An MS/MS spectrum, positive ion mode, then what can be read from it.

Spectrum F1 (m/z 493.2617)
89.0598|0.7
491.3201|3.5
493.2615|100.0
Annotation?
The ion is C21H42NaO11+. This ion alone may not settle the call. Eluted at 3.4 min.

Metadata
Source given for the study: Marine Sediment
Acquired on: impact
Material: marine reef sediment
Method: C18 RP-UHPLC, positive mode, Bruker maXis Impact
Extract: 50% methanol
Title: SEED Sediment Samples Dec 2018
Tags: Marine Sediment, Reef, Soil
